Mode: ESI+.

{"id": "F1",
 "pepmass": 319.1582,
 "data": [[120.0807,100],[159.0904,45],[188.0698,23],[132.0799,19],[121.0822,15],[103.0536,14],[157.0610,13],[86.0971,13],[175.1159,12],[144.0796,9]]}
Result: By mass alone: 132.0799 C9H10N+, 120.0807 C8H10N+, 103.0536 C8H7+. No formula scored well. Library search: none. It comes off at 3.0 min.

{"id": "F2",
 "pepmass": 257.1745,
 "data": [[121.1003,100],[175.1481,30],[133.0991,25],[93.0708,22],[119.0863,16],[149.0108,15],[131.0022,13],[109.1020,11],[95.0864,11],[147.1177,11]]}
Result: By mass alone: 121.1003 C9H13+. Candidate ion formulas, none certain: C14H25O4+, score 0.27. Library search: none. It comes off at 4.6 min.

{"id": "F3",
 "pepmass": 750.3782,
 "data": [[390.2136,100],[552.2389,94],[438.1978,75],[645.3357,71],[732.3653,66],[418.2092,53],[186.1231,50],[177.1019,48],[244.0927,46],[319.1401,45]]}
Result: Precursor loses H2O to 732.3653. No formula scored well. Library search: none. It comes off at 3.6 min.

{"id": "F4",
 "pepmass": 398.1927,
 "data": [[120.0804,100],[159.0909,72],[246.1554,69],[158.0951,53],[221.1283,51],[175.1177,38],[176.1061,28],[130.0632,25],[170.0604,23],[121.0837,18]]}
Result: By mass alone: 159.0909 C10H11N2+, 120.0804 C8H10N+. No formula scored well. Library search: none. It comes off at 3.2 min.

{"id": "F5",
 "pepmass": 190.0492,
 "data": [[144.0437,100,"C9H6NO+"],[162.0544,82,"C9H8NO2+"],[116.0493,76,"C8H6N+"],[89.0388,10,"C7H5+"],[145.0454,7],[163.0585,7]]}
Result: [M+H]+ of C10H7NO3; a weak lead is Kynurenic acid, O=C(O)c1cc(=O)c2ccccc2[nH]1 or something close to it. Class: Quinolines and derivatives. It comes off at 3.4 min.
Chance of each structure for C10H7NO3 [M+H]+: Kynurenic acid, O=C(O)c1cc(=O)c2ccccc2[nH]1 0.39; 8-hydroxy-2-quinolinecarboxylic acid, O=C(O)c1ccc2cccc(O)c2n1 0.05; none of these 0.56

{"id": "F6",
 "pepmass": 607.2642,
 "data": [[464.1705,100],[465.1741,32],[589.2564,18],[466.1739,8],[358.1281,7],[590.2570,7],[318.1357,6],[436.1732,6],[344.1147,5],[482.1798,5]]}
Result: No formula scored well. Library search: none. It comes off at 5.4 min.

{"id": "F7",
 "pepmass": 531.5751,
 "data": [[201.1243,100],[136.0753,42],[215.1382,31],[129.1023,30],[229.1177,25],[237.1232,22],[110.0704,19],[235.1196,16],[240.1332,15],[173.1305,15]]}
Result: By mass alone: 136.0753 C8H10NO+, 129.1023 C6H13N2O+. No formula scored well. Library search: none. It comes off at 3.4 min.

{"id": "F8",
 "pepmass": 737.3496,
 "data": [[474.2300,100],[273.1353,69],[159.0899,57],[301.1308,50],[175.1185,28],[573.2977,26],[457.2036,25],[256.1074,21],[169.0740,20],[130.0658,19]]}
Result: No formula scored well. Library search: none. It comes off at 3.8 min.

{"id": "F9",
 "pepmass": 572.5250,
 "data": [[282.2791,100,"C18H36NO+"],[554.5135,54,"C34H68NO4+"],[300.2896,43,"C18H38NO2+"],[264.2674,38,"C18H34N+"],[555.5164,18],[283.2814,17],[265.2555,16],[536.5034,16,"C34H66NO3+"],[252.2682,15,"C17H34N+"],[301.2917,12]]}
Result: Tentatively the lipid Cer 34:0;O4 (C34H69NO5, [M+H]+). It comes off at 10.1 min.

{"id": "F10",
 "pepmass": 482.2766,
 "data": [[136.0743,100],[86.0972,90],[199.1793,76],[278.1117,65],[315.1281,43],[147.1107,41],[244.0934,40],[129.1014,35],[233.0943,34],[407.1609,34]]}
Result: No formula scored well. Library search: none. It comes off at 3.1 min.

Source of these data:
Organism or sample type: Mus musculus
Mass spectrometer: impact
Method: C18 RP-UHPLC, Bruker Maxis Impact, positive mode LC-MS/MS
Tags: GNPS, Metabolomics, mus musculus
MassIVE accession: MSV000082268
